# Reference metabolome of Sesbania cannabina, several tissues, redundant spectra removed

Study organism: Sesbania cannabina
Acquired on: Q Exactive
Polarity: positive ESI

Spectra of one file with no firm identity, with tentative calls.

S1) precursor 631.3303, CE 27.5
631.3299(100) "precursor"
587.3389(26) "C28H52NaO11+ (CO2 lost)"
289.0533(19) "C9H14NaO9+"
365.2657(13) "C20H38NaO4+"
177.0547(12) "C10H9O3+"
383.2768(11) "C20H40NaO5+"
147.0440(9) "C9H7O2+"
85.0291(8) "C4H5O2+"
245.0639(7) "C8H14NaO7+"
145.0285(5) "C9H5O2+"
81.0704(5) "C6H9+"
119.0859(5) "C9H11+"
105.0703(5) "C8H9+"
347.2456(5)
91.0548(4) "C7H7+"
95.0861(4) "C7H11+"
93.0704(4) "C7H9+"
107.0861(4) "C8H11+"
Interpretation: Ion formula probably C29H52NaO13+.

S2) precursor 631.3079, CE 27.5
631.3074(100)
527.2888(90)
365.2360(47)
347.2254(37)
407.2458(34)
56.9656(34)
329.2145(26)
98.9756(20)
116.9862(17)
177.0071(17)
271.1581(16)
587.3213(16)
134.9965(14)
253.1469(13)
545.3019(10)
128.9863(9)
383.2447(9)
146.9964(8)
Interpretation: Not annotated.

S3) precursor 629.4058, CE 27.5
67.0550(100) "C5H7+"
81.0706(92) "C6H9+"
95.0860(77) "C7H11+"
93.0704(75) "C7H9+"
105.0703(74) "C8H9+"
547.3262(73) "C31H47O8+ (C6H10 lost)"
79.0549(70) "C6H7+"
91.0548(68) "C7H7+"
119.0858(60) "C9H11+"
107.0860(58) "C8H11+"
109.1014(49) "C8H13+"
145.1012(47) "C11H13+"
121.1014(41) "C9H13+"
69.0706(39) "C5H9+"
133.1013(38) "C10H13+"
131.0855(38) "C10H11+"
55.0551(37) "C4H7+"
159.1169(36) "C12H15+"
Interpretation: Ion formula probably C37H57O8+.

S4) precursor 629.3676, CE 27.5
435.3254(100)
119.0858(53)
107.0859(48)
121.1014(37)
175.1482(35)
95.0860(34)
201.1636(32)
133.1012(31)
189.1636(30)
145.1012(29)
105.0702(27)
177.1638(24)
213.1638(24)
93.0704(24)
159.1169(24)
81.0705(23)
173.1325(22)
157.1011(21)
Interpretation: Tentative formulas, best first: C36H53O9+ (score 0.72, explains 96%). Top candidate: [M+H]+ of C36H52O9. Assuming C36H53O9+: fragment formulas: 435.3254 C30H43O2+, 213.1638 C16H21+, 201.1636 C15H21+, 189.1636 C14H21+, 177.1638 C13H21+, 175.1482 C13H19+, 173.1325 C13H17+, 159.1169 C12H15+, 157.1011 C12H13+, 145.1012 C11H13+, 133.1012 C10H13+, 121.1014 C9H13+, 119.0858 C9H11+, 107.0859 C8H11+, 105.0702 C8H9+, 95.0860 C7H11+, 93.0704 C7H9+, 81.0705 C6H9+.

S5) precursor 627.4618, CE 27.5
81.0706(100) "C6H9+"
67.0551(86) "C5H7+"
79.0549(66) "C6H7+"
93.0704(63) "C7H9+"
95.0860(59) "C7H11+"
275.2008(54) "C18H27O2+"
91.0548(53) "C7H7+"
105.0704(49) "C8H9+"
119.0858(42) "C9H11+"
627.4616(40) "precursor"
107.0859(37) "C8H11+"
55.0551(36) "C4H7+"
69.0707(29) "C5H9+"
335.2587(29) "C21H35O3+"
121.1014(27) "C9H13+"
131.0858(27) "C10H11+"
609.4521(25) "C39H61O5+ (H2O lost)"
133.1012(24) "C10H13+"
Interpretation: Ion formula probably C39H63O6+.

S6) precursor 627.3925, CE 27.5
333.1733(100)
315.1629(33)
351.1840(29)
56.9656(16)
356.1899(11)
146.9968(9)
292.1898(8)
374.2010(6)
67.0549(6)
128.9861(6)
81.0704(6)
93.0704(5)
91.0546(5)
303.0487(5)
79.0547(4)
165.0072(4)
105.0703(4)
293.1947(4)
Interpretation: By mass alone: 93.0704 C7H9+, 81.0704 C6H9+.

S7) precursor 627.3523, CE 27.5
189.1638(100) "C14H21+"
119.0858(90) "C9H11+"
187.1482(81) "C14H19+"
581.3473(79) "C35H49O7+ (CH2O2 lost)"
95.0860(67) "C7H11+"
133.1013(59) "C10H13+"
175.1482(50) "C13H19+"
145.1012(48) "C11H13+"
105.0702(47) "C8H9+"
107.0859(46) "C8H11+"
161.1324(40) "C12H17+"
201.1637(38) "C15H21+"
121.1013(38) "C9H13+"
81.0705(37) "C6H9+"
93.0704(35) "C7H9+"
423.3258(35) "C29H43O2+"
147.1170(35) "C11H15+"
159.1168(34) "C12H15+"
Interpretation: Tentatively CC1(C)CCC2(C(=O)O)CCC3(C)C(=CCC4C5(C)CC(O)C(OC6OC(C(=O)O)C(O)C(O)C6O)C(C)(C=O)C5CCC43C)C2C1 or a related isomer (C36H54O11, [M+H-2H2O]+).

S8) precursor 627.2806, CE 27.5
627.2805(100) "precursor"
567.2606(17) "C33H35N4O5+ (C2H4O2 lost)"
507.2421(9) "C33H33NO4+•"
449.1956(7) "C27H29O6+ (C8H10N4O lost)"
435.2188(6) "C28H27N4O+ (C7H12O6 lost)"
421.2030(4) "C27H25N4O+"
434.2116(4) "C30H28NO2+ (C5H11N3O5 lost)"
433.2039(4)
407.2275(3)
495.2388(3) "C30H31N4O3+ (C5H8O4 lost)"
479.2026(3)
494.2305(3)
463.2102(3)
405.1670(3) "C20H25N2O7+"
81.0706(3) "C6H9+"
419.1837(3) "C24H25N3O4+•"
493.2211(3)
481.2208(2)
Interpretation: Ion C35H39N4O7+, likely [M+H]+ of C35H38N4O7; structure open.
Possible structures for C35H38N4O7 [M+H]+ (probability): CCC1c2cc3[nH]c4c(c3C)C(=O)C(O)(C(=O)OC)c4c3nc(cc4[nH]c(cc(n2)C1C)c(C(C)=O)c4C)C(C)C3CCC(=O)O, p=0.29; CC(=O)c1c(C)c2[nH]c1=Cc1[nH]c(c(CCC(=O)O)c1C)C=c1[nH]c(c(CCC(=O)O)c1C)=Cc1[nH]c(c(C)c1CCC(=O)O)C=2 (in silico), p=0.03; not listed, p=0.68

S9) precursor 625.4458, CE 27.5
625.4465(100) "precursor"
81.0706(93) "C6H9+"
67.0550(79) "C5H7+"
91.0548(67) "C7H7+"
79.0549(65) "C6H7+"
105.0703(57) "C8H9+"
95.0860(56) "C7H11+"
607.4344(55) "C39H59O5+ (H2O lost)"
119.0859(55) "C9H11+"
93.0705(50) "C7H9+"
131.0856(39) "C10H11+"
107.0858(36) "C8H11+"
55.0551(36) "C4H7+"
69.0707(35) "C5H9+"
133.1014(35) "C10H13+"
145.1012(34) "C11H13+"
143.0857(32) "C11H11+"
157.1010(31) "C12H13+"
Interpretation: Ion formula probably C39H61O6+.

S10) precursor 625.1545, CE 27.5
287.0549(100) "C15H11O6+"
177.0546(50) "C10H9O3+"
145.0284(34) "C9H5O2+"
117.0338(14) "C8H5O+"
85.0290(8) "C4H5O2+"
89.0391(6) "C7H5+"
97.0289(5) "C5H5O2+"
149.0597(5) "C9H9O2+"
153.0183(5) "C7H5O4+"
121.0287(4)
299.0552(4)
317.0654(3)
165.0187(2)
Interpretation: Tentatively COc1cc(C=CC(=O)OCC2OC(Oc3cc(O)c4c(=O)cc(-c5ccc(O)c(O)c5)oc4c3)C(O)C(O)C2O)ccc1O or a related isomer (C31H28O14, [M+H]+).
Possible structures for C31H28O14 [M+H]+ (probability): COc1cc(C=CC(=O)OCC2OC(Oc3cc(O)c4c(=O)cc(-c5ccc(O)c(O)c5)oc4c3)C(O)C(O)C2O)ccc1O, p=0.10; not listed, p=0.90

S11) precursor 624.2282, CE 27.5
137.0597(100) "C8H9O2+"
287.0547(81) "C15H11O6+"
175.0754(73) "C11H11O2+"
177.0546(39) "C10H9O3+"
145.0283(27) "C9H5O2+"
85.0290(24) "C4H5O2+"
311.1277(19) "C19H19O4+"
187.0753(19) "C12H11O2+"
323.1278(15) "C20H19O4+"
117.0337(15) "C8H5O+"
127.0390(14) "C6H7O3+"
251.1057(11)
81.0342(11) "C5H5O+"
161.0599(10) "C10H9O2+"
341.1379(10) "C20H21O5+"
69.0342(10) "C4H5O+"
97.0288(10) "C5H5O2+"
235.0958(9) "C13H15O4+"
Interpretation: Ion C29H38NO14+, likely [M+NH4]+ of C29H34O14; structure open.

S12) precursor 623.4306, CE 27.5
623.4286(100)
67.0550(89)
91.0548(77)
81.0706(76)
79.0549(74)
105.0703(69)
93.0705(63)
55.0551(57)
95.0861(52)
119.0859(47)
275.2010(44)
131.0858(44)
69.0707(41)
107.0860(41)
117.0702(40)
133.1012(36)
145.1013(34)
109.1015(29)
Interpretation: By mass alone: 145.1013 C11H13+, 133.1012 C10H13+, 131.0858 C10H11+, 119.0859 C9H11+, 117.0702 C9H9+, 109.1015 C8H13+, 107.0860 C8H11+, 105.0703 C8H9+, 95.0861 C7H11+, 93.0705 C7H9+, 91.0548 C7H7+. Often a marker: 91.0548 (benzyl or tropylium); isomers are possible.

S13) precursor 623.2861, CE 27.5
623.2863(100) "precursor"
563.2646(34) "C34H35N4O4+ (C2H4O2 lost)"
591.2595(9) "C35H35N4O5+ (CH4O lost)"
67.0550(6) "C5H7+"
79.0549(6) "C6H7+"
81.0706(6) "C6H9+"
91.0547(6) "C7H7+"
93.0704(6) "C7H9+"
209.1071(5) "C14H13N2+"
224.1302(5) "C15H16N2+•"
223.1225(5) "C15H15N2+"
117.0702(5) "C9H9+"
133.1012(4) "C10H13+"
105.0704(4) "C8H9+"
237.1387(4) "C16H17N2+"
271.1693(4) "C18H23O2+"
237.1023(4) "C15H13N2O+"
265.1332(4) "C17H17N2O+"
Interpretation: Ion formula probably C36H39N4O6+. The call may need more than this one scan.

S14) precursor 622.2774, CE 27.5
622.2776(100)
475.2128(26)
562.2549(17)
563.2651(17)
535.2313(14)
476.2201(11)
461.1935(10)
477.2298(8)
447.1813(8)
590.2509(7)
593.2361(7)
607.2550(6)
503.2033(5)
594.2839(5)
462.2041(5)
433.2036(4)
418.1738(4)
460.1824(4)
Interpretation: Mass differences fit CO to 594.2839, CH4O to 590.2509, C6H10O4 to 476.2201.

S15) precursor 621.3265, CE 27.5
441.2634(100) "C27H37O5+ (C6H12O6 lost)"
215.1430(54) "C15H19O+"
459.2729(32) "C27H39O6+ (C6H10O5 lost)"
55.0550(25) "C4H7+"
79.0549(25) "C6H7+"
67.0549(25) "C5H7+"
81.0705(23) "C6H9+"
97.1015(21) "C7H13+"
125.0965(16) "C8H13O+"
131.0856(16) "C10H11+"
117.0699(15) "C9H9+"
105.0702(13) "C8H9+"
93.0705(12) "C7H9+"
367.2264(12) "C24H31O3+"
83.0862(12) "C6H11+"
91.0548(11) "C7H7+"
129.0702(11) "C10H9+"
119.0858(9) "C9H11+"
Interpretation: Ion formula probably C33H49O11+.

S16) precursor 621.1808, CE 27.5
177.0546(100) "C10H9O3+"
145.0284(49) "C9H5O2+"
311.0912(48) "C18H15O5+"
117.0337(23) "C8H5O+"
151.0391(19) "C8H7O3+"
283.0963(11) "C17H15O4+"
268.0729(10) "C16H12O4+•"
205.0495(9) "C11H9O4+"
161.0598(9) "C10H9O2+"
321.0966(9) "C16H17O7+"
353.0978(9)
247.0601(8) "C13H11O5+"
89.0390(8) "C7H5+"
85.0290(8) "C4H5O2+"
149.0597(8) "C9H9O2+"
329.1014(8) "C18H17O6+"
279.0643(7) "C17H11O4+"
141.0181(5) "C6H5O4+"
Interpretation: Ion formula probably C29H33O15+.

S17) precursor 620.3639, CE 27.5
85.0290(100) "C4H5O2+"
81.0706(76) "C6H9+"
67.0551(58) "C5H7+"
93.0703(55) "C7H9+"
91.0548(51) "C7H7+"
95.0858(50) "C7H11+"
127.0390(48) "C6H7O3+"
105.0704(46) "C8H9+"
69.0343(43) "C4H5O+"
79.0549(43) "C6H7+"
387.2532(39)
145.0497(38) "C6H9O4+"
81.0341(36) "C5H5O+"
97.0290(34) "C5H5O2+"
131.0859(30) "C10H11+"
107.0862(29) "C8H11+"
133.1013(27) "C10H13+"
119.0862(26) "C9H11+"
Interpretation: Tentatively CCC=CCC=CCC=CCCCCCCCC(=O)OCC1OC(CO)(OC2OC(CO)C(O)C(O)C2O)C(O)C1O or a related isomer (C30H50O12, [M+NH4]+).
Possible structures for C30H50O12 [M+NH4]+ (probability): CCC=CCC=CCC=CCCCCCCCC(=O)OCC1OC(CO)(OC2OC(CO)C(O)C(O)C2O)C(O)C1O, p=0.07; CCC=CCC=CCC=CCCCCCCCC(=O)OCC1OC(OC2(CO)OC(CO)C(O)C2O)C(O)C(O)C1O, p=0.07; CCC=CCC=CCC=CCCCCCCCC(=O)OCC1(OC2OC(CO)C(O)C(O)C2O)OC(CO)C(O)C1O, p=0.07; not listed, p=0.79

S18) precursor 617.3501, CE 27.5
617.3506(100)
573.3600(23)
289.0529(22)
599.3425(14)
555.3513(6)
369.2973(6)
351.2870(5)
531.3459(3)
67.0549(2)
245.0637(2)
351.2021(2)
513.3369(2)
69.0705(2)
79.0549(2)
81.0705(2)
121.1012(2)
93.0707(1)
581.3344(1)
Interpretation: Mass differences fit CO2 to 573.3600. By mass alone: 121.1012 C9H13+, 81.0705 C6H9+.

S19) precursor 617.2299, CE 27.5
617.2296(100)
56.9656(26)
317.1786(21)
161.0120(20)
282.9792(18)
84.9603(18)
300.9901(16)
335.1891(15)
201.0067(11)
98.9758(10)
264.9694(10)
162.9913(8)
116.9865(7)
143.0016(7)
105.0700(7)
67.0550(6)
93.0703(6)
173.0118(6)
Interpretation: By mass alone: 105.0700 C8H9+, 93.0703 C7H9+.

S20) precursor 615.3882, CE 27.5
203.1794(100) "C15H23+"
191.1793(66) "C14H23+"
95.0860(50) "C7H11+"
119.0857(39) "C9H11+"
133.1012(38) "C10H13+"
189.1637(36) "C14H21+"
107.0858(30) "C8H11+"
109.1015(30) "C8H13+"
147.1169(27) "C11H15+"
121.1014(27) "C9H13+"
81.0705(23) "C6H9+"
105.0702(22) "C8H9+"
135.1166(20) "C10H15+"
93.0704(19) "C7H9+"
161.1325(16) "C12H17+"
249.1853(15) "C16H25O2+"
149.1327(13) "C11H17+"
439.3571(12) "C30H47O2+ (C6H8O6 lost)"
Interpretation: Likely Calenduloside E, CC1(C)CCC2(C(=O)O)CCC3(C)C(=CCC4C5(C)CCC(OC6OC(C(=O)O)C(O)C(O)C6O)C(C)(C)C5CCC43C)C2C1 or a close isomer (C36H56O9, [M+H-H2O]+).
Possible structures for C36H56O9 [M+H-H2O]+ (probability): Calenduloside E, CC1(C)CCC2(C(=O)O)CCC3(C)C(=CCC4C5(C)CCC(OC6OC(C(=O)O)C(O)C(O)C6O)C(C)(C)C5CCC43C)C2C1, p=0.34; CC1(C)CCC2(C(=O)OC3OC(C(=O)O)C(O)C(O)C3O)CCC3(C)C(=CCC4C5(C)CCC(O)C(C)(C)C5CCC43C)C2C1 (in silico), p=0.05; not listed, p=0.61

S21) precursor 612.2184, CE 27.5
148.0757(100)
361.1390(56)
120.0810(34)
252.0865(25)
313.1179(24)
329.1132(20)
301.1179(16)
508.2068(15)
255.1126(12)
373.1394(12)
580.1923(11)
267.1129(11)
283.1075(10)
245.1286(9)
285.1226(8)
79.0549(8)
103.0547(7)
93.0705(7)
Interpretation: Mass differences fit CH4O to 580.1923. By mass alone: 120.0810 C8H10N+, 103.0547 C8H7+, 93.0705 C7H9+. Often a marker: 120.0810 (phenylalanine immonium); isomers are possible. Tentative formulas, best first: C30H34N3O11+ (score 0.46, explains 97%).

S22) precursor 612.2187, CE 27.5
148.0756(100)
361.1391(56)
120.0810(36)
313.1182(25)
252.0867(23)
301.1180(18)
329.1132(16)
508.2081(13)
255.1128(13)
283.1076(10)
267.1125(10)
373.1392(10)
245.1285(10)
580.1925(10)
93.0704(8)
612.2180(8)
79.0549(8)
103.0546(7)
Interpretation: By mass alone: 120.0810 C8H10N+, 103.0546 C8H7+, 93.0704 C7H9+. Often a marker: 120.0810 (phenylalanine immonium); isomers are possible. Tentative formulas, best first: C30H34N3O11+ (score 0.46, explains 97%).

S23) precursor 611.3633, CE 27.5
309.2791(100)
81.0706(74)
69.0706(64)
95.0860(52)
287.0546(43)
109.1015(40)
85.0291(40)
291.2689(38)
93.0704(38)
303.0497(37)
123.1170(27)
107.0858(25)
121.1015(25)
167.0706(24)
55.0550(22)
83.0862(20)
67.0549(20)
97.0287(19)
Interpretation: By mass alone: 167.0706 C9H11O3+, 123.1170 C9H15+, 121.1015 C9H13+, 109.1015 C8H13+, 107.0858 C8H11+, 97.0287 C5H5O2+, 95.0860 C7H11+, 93.0704 C7H9+.

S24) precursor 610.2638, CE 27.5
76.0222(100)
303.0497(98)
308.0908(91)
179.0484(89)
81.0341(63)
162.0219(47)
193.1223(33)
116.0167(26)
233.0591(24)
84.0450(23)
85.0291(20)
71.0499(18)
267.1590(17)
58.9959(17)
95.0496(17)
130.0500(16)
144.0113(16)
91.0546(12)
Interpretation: By mass alone: 130.0500 C5H8NO3+, 95.0496 C6H7O+, 91.0546 C7H7+, 84.0450 C4H6NO+. Often a marker: 84.0450 (glutamate or glutamine fragment); isomers are possible.

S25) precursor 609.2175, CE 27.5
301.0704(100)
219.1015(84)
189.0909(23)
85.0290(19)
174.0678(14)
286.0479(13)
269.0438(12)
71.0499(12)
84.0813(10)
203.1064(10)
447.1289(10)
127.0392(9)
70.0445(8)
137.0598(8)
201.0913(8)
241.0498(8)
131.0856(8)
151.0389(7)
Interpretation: By mass alone: 131.0856 C10H11+, 127.0392 C6H7O3+, 85.0290 C4H5O2+, 84.0813 C5H10N+.
